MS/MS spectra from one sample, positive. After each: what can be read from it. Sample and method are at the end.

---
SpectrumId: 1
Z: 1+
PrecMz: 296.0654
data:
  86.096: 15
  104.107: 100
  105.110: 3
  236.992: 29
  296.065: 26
Likely Glycero-3-phosphocholine, C[N+](C)(C)CCOP(=O)([O-])OCC(O)CO (C8H20NO6P, [M+K]+). Estimated probability 0.87. RT = 17 s.
Fragment ions: 296.065 C8H20KNO6P+ precursor | 236.992 C5H11KO6P+ from *CCOP(=O)([O-])OCC(O)CO | 104.107 C5H14NO+ choline | 86.096 C5H12N+
Ranked candidates for C8H20NO6P [M+K]+: Glycero-3-phosphocholine, C[N+](C)(C)CCOP(=O)([O-])OCC(O)CO 0.87 | none of these 0.13

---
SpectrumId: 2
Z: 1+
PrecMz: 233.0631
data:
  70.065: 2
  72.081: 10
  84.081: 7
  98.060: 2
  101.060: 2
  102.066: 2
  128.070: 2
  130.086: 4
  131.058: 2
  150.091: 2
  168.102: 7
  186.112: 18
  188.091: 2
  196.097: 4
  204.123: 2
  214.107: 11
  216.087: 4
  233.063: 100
Low-mass fragments fit 128.070 C6H10NO2+, 102.066 C3H8N3O+, 101.060 C5H9O2+, 98.060 C5H8NO+, 70.065 C4H8N+. No formula scored well. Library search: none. RT = 18 s

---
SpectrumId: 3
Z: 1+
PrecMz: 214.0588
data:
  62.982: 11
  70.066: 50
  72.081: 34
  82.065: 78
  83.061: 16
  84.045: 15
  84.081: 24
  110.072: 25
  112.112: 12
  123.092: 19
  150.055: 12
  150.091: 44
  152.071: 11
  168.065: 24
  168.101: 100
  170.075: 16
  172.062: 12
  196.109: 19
Ion formula probably C6H13KN3O3+. RT = 19 s

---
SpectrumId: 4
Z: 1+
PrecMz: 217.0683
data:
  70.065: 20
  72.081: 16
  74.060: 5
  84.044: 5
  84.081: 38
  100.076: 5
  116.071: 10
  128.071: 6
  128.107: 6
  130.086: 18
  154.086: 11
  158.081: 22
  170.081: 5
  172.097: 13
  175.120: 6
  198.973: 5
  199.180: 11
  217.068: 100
Low-mass fragments fit 84.044 C4H6NO+, 74.060 C3H8NO+, 70.065 C4H8N+. Commonly read as 70.065 (proline immonium), though other structures fit. No formula scored well. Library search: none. RT = 19 s

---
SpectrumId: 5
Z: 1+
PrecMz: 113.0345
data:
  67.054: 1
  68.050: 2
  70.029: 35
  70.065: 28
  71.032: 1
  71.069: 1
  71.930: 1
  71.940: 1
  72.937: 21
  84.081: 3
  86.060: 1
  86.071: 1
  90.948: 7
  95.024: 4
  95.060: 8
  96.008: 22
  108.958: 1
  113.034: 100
Likely Uracil, O=c1cc[nH]c(=O)[nH]1 (C4H4N2O2, [M+H]+). RT = 19 s

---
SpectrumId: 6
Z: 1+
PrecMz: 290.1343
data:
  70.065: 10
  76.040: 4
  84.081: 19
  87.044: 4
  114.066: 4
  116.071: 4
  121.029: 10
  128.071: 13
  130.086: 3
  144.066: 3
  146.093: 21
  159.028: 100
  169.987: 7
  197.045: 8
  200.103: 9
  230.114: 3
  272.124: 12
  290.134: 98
The ion is C11H20N3O6+. A better scan would help confirm this. Estimated probability 0.91. RT = 20 s.
Fragment ions: 290.134 C11H20N3O6+ precursor | 272.124 C11H18N3O5+ (H2O lost) | 200.103 C8H14N3O3+ (C3H6O3 lost) | 197.045 C9H9O5+ (C2H11N3O lost) | 159.028 C4H5N3O4+• | 146.093 C5H12N3O2+ | 128.071 C6H10NO2+ | 121.029 C7H5O2+ | 116.071 C5H10NO2+ | 87.044 C4H7O2+ | 84.081 C5H10N+ | 76.040 C2H6NO2+ | 70.065 C4H8N+

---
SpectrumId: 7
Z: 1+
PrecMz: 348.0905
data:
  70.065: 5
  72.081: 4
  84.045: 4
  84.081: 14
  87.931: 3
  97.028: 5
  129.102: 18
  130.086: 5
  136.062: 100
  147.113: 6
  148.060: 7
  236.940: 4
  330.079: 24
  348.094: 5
Mass differences fit H2O to 330.079. Low-mass fragments fit 136.062 C5H6N5+, 129.102 C6H13N2O+, 84.081 C5H10N+, 70.065 C4H8N+. Commonly read as 136.062 (protonated adenine), though other structures fit. Tentative formulas, best first: C12H15N5NaO6+, score 0.10. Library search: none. RT = 20 s

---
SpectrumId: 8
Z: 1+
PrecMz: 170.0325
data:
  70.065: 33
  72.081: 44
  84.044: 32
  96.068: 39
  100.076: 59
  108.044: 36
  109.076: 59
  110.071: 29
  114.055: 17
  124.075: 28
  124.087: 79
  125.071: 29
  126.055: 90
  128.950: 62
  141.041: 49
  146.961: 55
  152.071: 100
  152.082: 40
Reads as inorganic or metal-containing ion. A better scan would help confirm this. Estimated probability 0.78. RT = 20 s

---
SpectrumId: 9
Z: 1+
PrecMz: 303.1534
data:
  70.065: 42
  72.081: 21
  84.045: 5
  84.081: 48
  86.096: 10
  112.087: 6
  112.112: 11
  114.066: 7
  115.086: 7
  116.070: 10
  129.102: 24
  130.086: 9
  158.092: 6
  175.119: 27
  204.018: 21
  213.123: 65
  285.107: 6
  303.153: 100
Ion formula probably C11H24N2NaO6+. Another ion of the same compound would help confirm this. Estimated probability 0.60. RT = 21 s.
Fragment ions: 303.153 C11H24N2NaO6+ precursor | 213.123 C10H17N2O3+ (CH7NaO3 lost) | 130.086 C6H12NO2+ | 129.102 C6H13N2O+ | 116.070 C5H10NO2+ | 115.086 C5H11N2O+ | 112.112 C7H14N+ | 86.096 C5H12N+ | 84.081 C5H10N+ | 84.045 C4H6NO+ | 72.081 C4H10N+ | 70.065 C4H8N+

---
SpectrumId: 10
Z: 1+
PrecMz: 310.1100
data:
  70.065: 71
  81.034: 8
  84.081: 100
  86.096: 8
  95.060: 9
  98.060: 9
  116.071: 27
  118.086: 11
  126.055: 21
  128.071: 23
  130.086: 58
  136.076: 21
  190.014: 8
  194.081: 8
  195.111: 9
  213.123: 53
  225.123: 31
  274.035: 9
Low-mass fragments fit 136.076 C8H10NO+, 130.086 C6H12NO2+, 128.071 C6H10NO2+, 126.055 C6H8NO2+, 118.086 C5H12NO2+, 116.071 C5H10NO2+, 98.060 C5H8NO+, 95.060 C5H7N2+, 86.096 C5H12N+, 84.081 C5H10N+, 81.034 C5H5O+, 70.065 C4H8N+. Commonly read as 136.076 (tyrosine immonium), 84.081 (lysine or pipecolate immonium), 70.065 (proline immonium), though other structures fit. No formula scored well. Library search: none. RT = 21 s

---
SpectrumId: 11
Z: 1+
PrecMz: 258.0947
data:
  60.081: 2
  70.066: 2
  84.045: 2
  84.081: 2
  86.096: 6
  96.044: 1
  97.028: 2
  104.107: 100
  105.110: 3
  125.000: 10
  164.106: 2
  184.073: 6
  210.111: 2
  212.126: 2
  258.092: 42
Tentatively Methyl 2-acetamido-2-deoxy-glucopyranoside, COC1OC(CO)C(O)C(O)C1NC(C)=O or a related isomer (C9H17NO6, [M+Na]+). Likely class: Organooxygen compounds. Another ion of the same compound would help confirm this. Estimated probability 0.57. RT = 22 s.
Fragment ions: 258.092 C9H17NNaO6+ precursor | 104.107 C5H14NO+ | 86.096 C5H12N+

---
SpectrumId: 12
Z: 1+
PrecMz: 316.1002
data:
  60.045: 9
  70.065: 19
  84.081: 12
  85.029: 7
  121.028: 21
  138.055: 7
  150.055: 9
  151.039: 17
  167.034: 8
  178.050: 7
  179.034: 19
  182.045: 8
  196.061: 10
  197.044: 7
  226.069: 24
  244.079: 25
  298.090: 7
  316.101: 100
[M+Na]+ of C11H19NO8; best candidate, uncertain: N-Acetylmuramic Acid, CC(=O)NC1C(O)OC(CO)C(O)C1OC(C)C(=O)O. Estimated probability 0.64. RT = 22 s.
Fragment ions: 316.101 C11H19NNaO8+ precursor | 298.090 C11H17NNaO7+ (H2O lost) | 244.079 C8H15NNaO6+ (C3H4O2 lost) | 226.069 C8H13NNaO5+ (C3H6O3 lost) | 197.044 C9H9O5+ | 196.061 C9H10NO4+ | 182.045 C8H8NO4+ | 179.034 C9H7O4+ | 178.050 C9H8NO3+ | 167.034 C8H7O4+ | 151.039 C8H7O3+ | 150.055 C8H8NO2+ | 138.055 C7H8NO2+ | 121.028 C7H5O2+ | 85.029 C4H5O2+ | 84.081 C5H10N+ | 70.065 C4H8N+ | 60.045 C2H6NO+
Ranked candidates for C11H19NO8 [M+Na]+: N-Acetylmuramic Acid, CC(=O)NC1C(O)OC(CO)C(O)C1OC(C)C(=O)O 0.77 | none of these 0.23

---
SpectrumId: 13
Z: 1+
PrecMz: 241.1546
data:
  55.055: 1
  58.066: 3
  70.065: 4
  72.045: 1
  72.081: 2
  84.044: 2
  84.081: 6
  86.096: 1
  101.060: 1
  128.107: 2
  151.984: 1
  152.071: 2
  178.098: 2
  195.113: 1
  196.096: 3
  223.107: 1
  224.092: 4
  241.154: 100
Ion formula probably C12H21N2O3+. Estimated probability 0.66. RT = 22 s.
Fragment ions: 241.154 C12H21N2O3+ precursor | 195.113 C10H15N2O2+ (C2H6O lost) | 178.098 C11H14O2+• | 152.071 C8H10NO2+ (C4H11NO lost) | 128.107 C7H14NO+ | 101.060 C5H9O2+ | 86.096 C5H12N+ | 84.081 C5H10N+ | 84.044 C4H6NO+ | 72.081 C4H10N+ | 72.045 C3H6NO+ | 70.065 C4H8N+ | 58.066 C3H8N+ | 55.055 C4H7+

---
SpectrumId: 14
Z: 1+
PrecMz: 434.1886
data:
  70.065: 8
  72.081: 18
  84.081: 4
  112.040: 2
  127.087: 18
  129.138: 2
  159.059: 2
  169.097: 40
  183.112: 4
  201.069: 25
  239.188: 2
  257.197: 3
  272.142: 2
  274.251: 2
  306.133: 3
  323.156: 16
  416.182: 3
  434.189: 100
Ion formula probably C17H32N5O4S2+. Estimated probability 0.64. RT = 24 s.
Fragment ions: 434.189 C17H32N5O4S2+ precursor | 323.156 C12H27N4O2S2+ | 272.142 C12H22N3O2S+ | 257.197 C12H25N4O2+ | 169.097 C8H13N2O2+ | 159.059 C6H11N2OS+ | 129.138 C7H17N2+ | 127.087 C6H11N2O+ | 112.040 C5H6NO2+ | 84.081 C5H10N+ | 72.081 C4H10N+ | 70.065 C4H8N+

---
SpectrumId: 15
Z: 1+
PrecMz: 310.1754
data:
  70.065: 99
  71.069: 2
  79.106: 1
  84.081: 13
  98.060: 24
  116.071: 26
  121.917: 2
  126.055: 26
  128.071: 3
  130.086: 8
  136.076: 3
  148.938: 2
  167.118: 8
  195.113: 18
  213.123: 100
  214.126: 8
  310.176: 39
[M+H]+ of C15H23N3O4; probably Pro-Pro-Pro, O=C(O)C1CCCN1C(=O)C1CCCN1C(=O)C1CCCN1 or a near isomer. Likely class: Polypeptides. Estimated probability 0.78. RT = 24 s.
Fragment ions: 310.176 C15H24N3O4+ precursor | 213.123 C10H17N2O3+ (C5H7NO lost) | 195.113 C10H15N2O2+ | 167.118 C9H15N2O+ | 130.086 C6H12NO2+ | 126.055 C6H8NO2+ | 116.071 C5H10NO2+ | 98.060 C5H8NO+ | 84.081 C5H10N+ | 70.065 C4H8N+
Ranked candidates for C15H23N3O4 [M+H]+: Pro-Pro-Pro, O=C(O)C1CCCN1C(=O)C1CCCN1C(=O)C1CCCN1 0.78 | none of these 0.22

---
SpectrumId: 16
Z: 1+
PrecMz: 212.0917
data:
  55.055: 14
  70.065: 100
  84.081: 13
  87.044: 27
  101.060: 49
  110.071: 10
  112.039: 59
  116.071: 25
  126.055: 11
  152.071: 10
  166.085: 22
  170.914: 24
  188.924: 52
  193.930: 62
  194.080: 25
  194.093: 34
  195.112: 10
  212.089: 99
Mass differences fit CH2O2 to 166.085. Low-mass fragments fit 152.071 C8H10NO2+, 126.055 C6H8NO2+, 116.071 C5H10NO2+, 112.039 C5H6NO2+, 110.071 C5H8N3+, 101.060 C5H9O2+, 87.044 C4H7O2+, 84.081 C5H10N+, 70.065 C4H8N+, 55.055 C4H7+. Commonly read as 70.065 (proline immonium), though other structures fit. No formula scored well. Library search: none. RT = 26 s

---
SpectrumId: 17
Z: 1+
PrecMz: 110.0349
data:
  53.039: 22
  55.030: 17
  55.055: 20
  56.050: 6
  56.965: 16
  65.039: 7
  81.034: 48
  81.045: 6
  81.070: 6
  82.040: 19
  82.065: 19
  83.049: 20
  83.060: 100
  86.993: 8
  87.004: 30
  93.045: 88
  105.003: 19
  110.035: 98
Ion formula probably C4H4N3O+. May be an in-source fragment. RT = 26 s

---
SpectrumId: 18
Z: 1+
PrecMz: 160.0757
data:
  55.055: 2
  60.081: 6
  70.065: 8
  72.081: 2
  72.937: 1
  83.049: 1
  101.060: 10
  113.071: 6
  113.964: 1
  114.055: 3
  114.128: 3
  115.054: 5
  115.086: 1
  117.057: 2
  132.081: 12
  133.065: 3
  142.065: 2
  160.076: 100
Likely formula C10H9NO ([M+H]+, ion C10H10NO+). RT = 28 s

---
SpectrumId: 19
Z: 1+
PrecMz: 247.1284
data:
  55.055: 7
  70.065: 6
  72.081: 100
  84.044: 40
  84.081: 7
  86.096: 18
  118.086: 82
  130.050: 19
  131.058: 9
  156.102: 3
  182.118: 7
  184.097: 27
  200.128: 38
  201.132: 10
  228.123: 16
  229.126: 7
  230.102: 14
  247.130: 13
[M+H]+ of C10H18N2O5; best candidate, uncertain: gamma-glutamylvaline, CC(C)C(NC(=O)CCC(N)C(=O)O)C(=O)O. Likely class: Carboxylic acids and derivatives. Estimated probability 0.68. RT = 28 s.
Fragment ions: 247.130 C10H19N2O5+ precursor | 230.102 C10H16NO5+ (NH3 lost) | 184.097 C9H14NO3+ (CH5NO2 lost) | 130.050 C5H8NO3+ | 118.086 C5H12NO2+ | 86.096 C5H12N+ | 84.081 C5H10N+ | 84.044 C4H6NO+ | 72.081 C4H10N+ | 70.065 C4H8N+ | 55.055 C4H7+
Ranked candidates for C10H18N2O5 [M+H]+: gamma-glutamylvaline, CC(C)C(NC(=O)CCC(N)C(=O)O)C(=O)O 0.68 | 2-amino-5-[[(1S)-1-carboxybutyl]amino]-5-oxopentanoic acid, CCCC(NC(=O)CCC(N)C(=O)O)C(=O)O 0.04 | none of these 0.28

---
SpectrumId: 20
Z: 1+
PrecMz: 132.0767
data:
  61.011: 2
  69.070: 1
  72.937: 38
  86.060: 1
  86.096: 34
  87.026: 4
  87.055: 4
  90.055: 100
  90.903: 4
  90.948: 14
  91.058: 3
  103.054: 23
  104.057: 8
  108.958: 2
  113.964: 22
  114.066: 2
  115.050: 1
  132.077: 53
Likely Creatine, CN(CC(=O)O)C(=N)N (C4H9N3O2, [M+H]+). RT = 29 s

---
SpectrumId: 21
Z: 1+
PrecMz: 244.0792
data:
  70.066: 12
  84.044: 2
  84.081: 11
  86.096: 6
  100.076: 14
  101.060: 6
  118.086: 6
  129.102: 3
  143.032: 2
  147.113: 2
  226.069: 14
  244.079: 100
Likely formula C8H15NO6 ([M+Na]+, ion C8H15NNaO6+). Likely class: Organooxygen compounds. A better scan would help confirm this. Estimated probability 0.85. RT = 29 s.
Fragment ions: 244.079 C8H15NNaO6+ precursor | 226.069 C8H13NNaO5+ (H2O lost) | 143.032 C4H8NaO4+ | 118.086 C5H12NO2+ | 101.060 C5H9O2+ | 100.076 C5H10NO+ | 86.096 C5H12N+ | 84.081 C5H10N+ | 84.044 C4H6NO+ | 70.066 C4H8N+
Ranked candidates for C8H15NO6 [M+Na]+: N-Acetyl-D-Mannosamine, CC(=O)NC(C=O)C(O)C(O)C(O)CO 0.12 | N-acetylglucosamine, CC(=O)NC1C(O)OC(CO)C(O)C1O 0.05 | none of these 0.83

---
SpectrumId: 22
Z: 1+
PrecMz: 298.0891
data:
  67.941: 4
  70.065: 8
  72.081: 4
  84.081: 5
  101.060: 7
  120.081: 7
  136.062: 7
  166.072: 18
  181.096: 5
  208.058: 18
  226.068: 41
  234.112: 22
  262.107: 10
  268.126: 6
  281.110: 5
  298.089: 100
Likely formula C11H17NO7 ([M+Na]+, ion C11H17NNaO7+). A better scan would help confirm this. Estimated probability 0.92. RT = 30 s.
Fragment ions: 298.089 C11H17NNaO7+ precursor | 226.068 C8H13NNaO5+ (C3H4O2 lost) | 208.058 C8H11NNaO4+ (C3H6O3 lost) | 120.081 C8H10N+ | 101.060 C5H9O2+ | 84.081 C5H10N+ | 72.081 C4H10N+ | 70.065 C4H8N+
Ranked candidates for C11H17NO7 [M+Na]+: CC(O)=NC1C2OCC(O2)C(O)C1OC(C)C(=O)O 0.43 | CC(=O)NC1C2COC(O2)C(O)C1OC(C)C(=O)O 0.04 | none of these 0.53

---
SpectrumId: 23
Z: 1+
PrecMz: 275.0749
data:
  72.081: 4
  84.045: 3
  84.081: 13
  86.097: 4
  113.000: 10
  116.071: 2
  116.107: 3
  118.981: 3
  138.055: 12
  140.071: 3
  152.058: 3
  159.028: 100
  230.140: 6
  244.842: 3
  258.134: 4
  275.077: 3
Tentatively Deoxyinosine, O=c1[nH]cnc2c1ncn2C1CC(O)C(CO)O1 or a related isomer (C10H12N4O4, [M+Na]+). Likely class: Purine nucleosides. Estimated probability 0.61. RT = 30 s.
Fragment ions: 275.077 C10H12N4NaO4+ precursor | 159.028 C5H4N4NaO+ | 138.055 C7H8NO2+ | 84.081 C5H10N+
Ranked candidates for C10H12N4O4 [M+Na]+: Deoxyinosine, O=c1[nH]cnc2c1ncn2C1CC(O)C(CO)O1 0.47 | none of these 0.53

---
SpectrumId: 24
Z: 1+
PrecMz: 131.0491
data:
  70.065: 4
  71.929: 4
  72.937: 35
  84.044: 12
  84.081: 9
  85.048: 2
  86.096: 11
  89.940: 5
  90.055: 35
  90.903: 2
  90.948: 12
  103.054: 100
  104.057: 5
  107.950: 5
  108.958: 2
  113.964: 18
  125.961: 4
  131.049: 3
Mass differences fit CO to 103.054. Low-mass fragments fit 103.054 C8H7+, 84.081 C5H10N+. No formula scored well. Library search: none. RT = 30 s

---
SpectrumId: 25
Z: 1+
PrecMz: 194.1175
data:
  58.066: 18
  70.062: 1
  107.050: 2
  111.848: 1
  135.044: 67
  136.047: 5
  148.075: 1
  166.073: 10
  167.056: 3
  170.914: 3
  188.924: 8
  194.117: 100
Likely formula C11H15NO2 ([M+H]+, ion C11H16NO2+). A better scan would help confirm this. Estimated probability 0.92. RT = 31 s.
Fragment ions: 194.117 C11H16NO2+ precursor | 135.044 C8H7O2+ (C3H9N lost) | 58.066 C3H8N+

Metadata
Source: Rattus
Instrument: Q Exactive
Preparation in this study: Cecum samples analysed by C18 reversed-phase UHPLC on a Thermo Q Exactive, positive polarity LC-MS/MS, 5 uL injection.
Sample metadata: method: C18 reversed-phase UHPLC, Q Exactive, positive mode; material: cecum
Dataset: SEED - Rat Cecum
Accession: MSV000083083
